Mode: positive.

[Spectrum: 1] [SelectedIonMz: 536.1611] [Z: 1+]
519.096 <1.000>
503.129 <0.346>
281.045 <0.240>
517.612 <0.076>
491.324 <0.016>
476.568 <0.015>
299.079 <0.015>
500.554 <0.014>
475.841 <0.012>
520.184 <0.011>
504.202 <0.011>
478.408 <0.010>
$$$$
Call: Likely siloxane background ion. This scan alone may not settle the call. Retention 4463 s.

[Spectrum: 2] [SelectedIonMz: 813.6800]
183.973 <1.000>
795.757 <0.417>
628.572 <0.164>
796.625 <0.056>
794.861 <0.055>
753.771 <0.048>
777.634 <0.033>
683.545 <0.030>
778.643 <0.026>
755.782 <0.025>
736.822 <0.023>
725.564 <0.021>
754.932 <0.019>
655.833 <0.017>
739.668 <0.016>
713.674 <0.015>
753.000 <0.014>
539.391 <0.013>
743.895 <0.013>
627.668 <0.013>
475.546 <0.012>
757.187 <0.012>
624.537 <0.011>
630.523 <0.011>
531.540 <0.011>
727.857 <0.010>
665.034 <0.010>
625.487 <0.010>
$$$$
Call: Best ion formula, uncertain: C47H94N2O6P+. This scan alone may not settle the call. Much of the strong signal is not assigned to this ion. Retention 4483 s.

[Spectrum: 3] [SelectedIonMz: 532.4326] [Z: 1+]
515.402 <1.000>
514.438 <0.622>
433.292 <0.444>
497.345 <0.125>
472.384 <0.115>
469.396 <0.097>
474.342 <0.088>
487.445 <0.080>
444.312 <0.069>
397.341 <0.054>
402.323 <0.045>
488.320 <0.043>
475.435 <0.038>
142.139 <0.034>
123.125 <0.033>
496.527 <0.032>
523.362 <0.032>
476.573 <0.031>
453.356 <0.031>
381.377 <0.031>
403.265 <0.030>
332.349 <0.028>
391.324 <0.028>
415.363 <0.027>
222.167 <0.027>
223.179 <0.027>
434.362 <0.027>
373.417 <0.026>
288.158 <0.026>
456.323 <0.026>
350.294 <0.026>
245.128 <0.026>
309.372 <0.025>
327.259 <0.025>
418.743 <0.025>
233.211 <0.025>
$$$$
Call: Best ion formula, uncertain: C33H58NO4+. Retention 4522 s.

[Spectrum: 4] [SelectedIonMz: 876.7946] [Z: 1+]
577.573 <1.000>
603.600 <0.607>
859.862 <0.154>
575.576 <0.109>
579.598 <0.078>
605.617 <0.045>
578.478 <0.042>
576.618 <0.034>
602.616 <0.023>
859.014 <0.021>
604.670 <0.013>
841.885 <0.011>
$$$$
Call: The ion is C55H106NO6+. This scan alone may not settle the call. Retention 4509 s.

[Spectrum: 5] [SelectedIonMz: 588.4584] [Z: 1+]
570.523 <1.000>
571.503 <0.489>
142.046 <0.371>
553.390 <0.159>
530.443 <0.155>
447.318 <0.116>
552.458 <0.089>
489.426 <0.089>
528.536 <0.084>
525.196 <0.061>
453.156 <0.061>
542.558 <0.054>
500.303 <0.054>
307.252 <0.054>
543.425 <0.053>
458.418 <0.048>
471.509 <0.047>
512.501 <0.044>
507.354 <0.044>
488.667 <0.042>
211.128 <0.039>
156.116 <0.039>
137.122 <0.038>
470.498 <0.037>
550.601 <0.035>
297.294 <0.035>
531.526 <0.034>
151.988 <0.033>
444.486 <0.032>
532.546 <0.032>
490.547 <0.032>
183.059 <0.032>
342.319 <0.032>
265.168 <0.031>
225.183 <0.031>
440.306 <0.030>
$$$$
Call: Best ion formula, uncertain: C36H62NO5+. This scan alone may not settle the call. Much of the strong signal is not assigned to this ion. Retention 4485 s.

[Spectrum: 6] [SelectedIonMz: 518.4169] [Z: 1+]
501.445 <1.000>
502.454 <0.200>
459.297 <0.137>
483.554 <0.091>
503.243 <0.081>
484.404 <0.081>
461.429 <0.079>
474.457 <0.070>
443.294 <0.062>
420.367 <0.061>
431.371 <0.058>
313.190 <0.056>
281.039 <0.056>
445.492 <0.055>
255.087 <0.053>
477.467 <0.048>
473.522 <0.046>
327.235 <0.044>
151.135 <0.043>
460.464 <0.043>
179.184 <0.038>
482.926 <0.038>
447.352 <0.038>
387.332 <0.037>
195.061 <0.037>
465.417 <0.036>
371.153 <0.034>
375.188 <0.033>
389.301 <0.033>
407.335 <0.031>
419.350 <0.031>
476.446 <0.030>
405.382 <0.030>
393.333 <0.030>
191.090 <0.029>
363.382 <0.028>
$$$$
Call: Best ion formula, uncertain: C32H56NO4+. Much of the strong signal is not assigned to this ion. Retention 4497 s.

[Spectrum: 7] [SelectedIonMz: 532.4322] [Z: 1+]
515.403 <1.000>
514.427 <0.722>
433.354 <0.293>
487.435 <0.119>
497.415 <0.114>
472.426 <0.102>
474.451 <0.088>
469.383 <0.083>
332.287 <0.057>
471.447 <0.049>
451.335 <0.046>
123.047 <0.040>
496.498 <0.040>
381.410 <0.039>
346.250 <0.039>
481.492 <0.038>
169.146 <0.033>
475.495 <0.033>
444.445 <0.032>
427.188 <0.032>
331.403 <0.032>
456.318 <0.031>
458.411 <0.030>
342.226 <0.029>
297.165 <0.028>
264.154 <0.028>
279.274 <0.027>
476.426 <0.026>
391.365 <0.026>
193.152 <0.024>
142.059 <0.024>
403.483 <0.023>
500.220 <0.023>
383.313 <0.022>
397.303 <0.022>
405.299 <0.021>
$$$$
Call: Best ion formula, uncertain: C33H58NO4+. Retention 4455 s.

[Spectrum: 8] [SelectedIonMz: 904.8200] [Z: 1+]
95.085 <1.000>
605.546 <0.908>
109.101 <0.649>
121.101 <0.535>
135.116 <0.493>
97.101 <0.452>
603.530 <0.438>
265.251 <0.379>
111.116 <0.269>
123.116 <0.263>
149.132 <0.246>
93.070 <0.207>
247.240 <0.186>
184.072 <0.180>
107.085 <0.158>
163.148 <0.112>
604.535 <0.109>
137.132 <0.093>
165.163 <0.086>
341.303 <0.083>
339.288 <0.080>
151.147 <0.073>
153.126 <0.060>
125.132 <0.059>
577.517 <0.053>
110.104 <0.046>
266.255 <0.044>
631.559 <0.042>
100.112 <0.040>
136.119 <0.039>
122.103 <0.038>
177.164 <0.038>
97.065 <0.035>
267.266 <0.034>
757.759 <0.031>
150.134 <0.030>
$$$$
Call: Best ion formula, uncertain: C57H108NO6+. Retention 4475 s.

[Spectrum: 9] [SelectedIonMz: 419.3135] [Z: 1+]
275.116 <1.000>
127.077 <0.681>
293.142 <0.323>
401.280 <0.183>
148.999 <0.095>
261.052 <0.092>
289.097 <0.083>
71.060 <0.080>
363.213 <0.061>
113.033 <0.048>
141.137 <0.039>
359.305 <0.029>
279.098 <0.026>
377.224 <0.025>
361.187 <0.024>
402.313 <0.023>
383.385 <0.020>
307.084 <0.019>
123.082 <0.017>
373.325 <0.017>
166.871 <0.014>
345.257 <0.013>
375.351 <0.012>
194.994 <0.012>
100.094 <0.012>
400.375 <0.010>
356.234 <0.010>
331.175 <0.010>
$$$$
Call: Best ion formula, uncertain: C26H43O4+. This scan alone may not settle the call. Much of the strong signal is not assigned to this ion. Retention 4467 s.

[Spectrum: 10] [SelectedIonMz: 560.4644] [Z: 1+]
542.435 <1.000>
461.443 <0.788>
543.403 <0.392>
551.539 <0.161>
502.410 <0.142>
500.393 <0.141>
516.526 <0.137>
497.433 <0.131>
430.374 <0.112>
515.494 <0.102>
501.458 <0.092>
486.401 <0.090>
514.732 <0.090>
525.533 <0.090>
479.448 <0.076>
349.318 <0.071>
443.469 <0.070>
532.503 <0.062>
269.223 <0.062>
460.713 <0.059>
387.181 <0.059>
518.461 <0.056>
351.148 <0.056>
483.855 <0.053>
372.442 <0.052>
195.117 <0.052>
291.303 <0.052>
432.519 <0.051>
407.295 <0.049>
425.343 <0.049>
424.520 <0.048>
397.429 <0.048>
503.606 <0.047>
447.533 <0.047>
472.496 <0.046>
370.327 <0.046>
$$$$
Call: The ion is C35H62NO4+. This scan alone may not settle the call. Retention 4484 s.

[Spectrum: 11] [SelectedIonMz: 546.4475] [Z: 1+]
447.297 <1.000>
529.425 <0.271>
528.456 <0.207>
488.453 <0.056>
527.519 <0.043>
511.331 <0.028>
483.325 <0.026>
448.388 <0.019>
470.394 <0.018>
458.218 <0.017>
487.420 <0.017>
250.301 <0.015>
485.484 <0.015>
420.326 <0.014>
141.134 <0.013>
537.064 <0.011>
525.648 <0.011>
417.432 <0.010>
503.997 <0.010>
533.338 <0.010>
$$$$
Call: Best ion formula, uncertain: C34H60NO4+. This scan alone may not settle the call. Much of the strong signal is not assigned to this ion. Retention 4457 s.

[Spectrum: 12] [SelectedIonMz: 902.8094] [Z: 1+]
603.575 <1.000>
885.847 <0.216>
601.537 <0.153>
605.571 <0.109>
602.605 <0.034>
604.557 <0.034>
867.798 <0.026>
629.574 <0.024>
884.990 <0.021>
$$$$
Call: The ion is C57H108NO6+. This scan alone may not settle the call. Retention 4480 s.

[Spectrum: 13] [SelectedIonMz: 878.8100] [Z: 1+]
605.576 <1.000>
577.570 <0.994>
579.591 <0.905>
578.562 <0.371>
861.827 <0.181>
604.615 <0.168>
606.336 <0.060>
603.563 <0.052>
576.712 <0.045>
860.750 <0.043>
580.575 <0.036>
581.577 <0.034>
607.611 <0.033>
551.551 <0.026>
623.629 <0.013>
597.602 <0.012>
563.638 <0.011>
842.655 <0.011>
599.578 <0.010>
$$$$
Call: The ion is C55H108NO6+. This scan alone may not settle the call. Retention 4481 s.

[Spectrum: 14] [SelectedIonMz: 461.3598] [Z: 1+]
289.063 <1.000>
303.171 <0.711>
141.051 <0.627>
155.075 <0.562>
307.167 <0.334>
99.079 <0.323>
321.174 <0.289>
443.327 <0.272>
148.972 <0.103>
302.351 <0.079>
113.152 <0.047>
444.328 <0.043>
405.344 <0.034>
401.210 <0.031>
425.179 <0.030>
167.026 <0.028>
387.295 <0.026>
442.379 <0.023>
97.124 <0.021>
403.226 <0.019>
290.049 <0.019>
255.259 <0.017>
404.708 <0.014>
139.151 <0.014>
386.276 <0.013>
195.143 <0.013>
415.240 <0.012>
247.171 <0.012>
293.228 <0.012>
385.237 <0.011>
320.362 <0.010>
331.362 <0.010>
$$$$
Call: The ion is C29H49O4+. This scan alone may not settle the call. Much of the strong signal is not assigned to this ion. Retention 4516 s.

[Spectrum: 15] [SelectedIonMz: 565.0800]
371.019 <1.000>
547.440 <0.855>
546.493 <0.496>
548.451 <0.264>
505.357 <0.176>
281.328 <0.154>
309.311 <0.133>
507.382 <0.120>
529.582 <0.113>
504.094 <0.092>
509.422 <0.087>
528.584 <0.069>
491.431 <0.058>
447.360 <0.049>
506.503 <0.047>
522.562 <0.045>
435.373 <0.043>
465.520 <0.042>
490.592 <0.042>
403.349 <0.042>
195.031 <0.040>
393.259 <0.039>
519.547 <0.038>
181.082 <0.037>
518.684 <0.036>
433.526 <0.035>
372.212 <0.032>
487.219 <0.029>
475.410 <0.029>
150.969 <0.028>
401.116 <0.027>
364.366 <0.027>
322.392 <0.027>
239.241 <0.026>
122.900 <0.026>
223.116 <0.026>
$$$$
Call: Best ion formula, uncertain: C16H27N2O16P2+. This scan alone may not settle the call. Much of the strong signal is not assigned to this ion. Retention 4492 s.

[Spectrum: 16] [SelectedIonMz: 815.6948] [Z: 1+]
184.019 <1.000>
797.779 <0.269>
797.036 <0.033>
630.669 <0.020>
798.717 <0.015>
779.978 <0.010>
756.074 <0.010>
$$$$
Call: Best ion formula, uncertain: C47H96N2O6P+. Retention 4489 s.

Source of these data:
Organism or sample type: Mus musculus
MS platform: LTQ Orbitrap Velos
Run details: method: lipidomics LC-MS/MS positive mode, LTQ Orbitrap Velos; time: 4 days; material: lung
Project: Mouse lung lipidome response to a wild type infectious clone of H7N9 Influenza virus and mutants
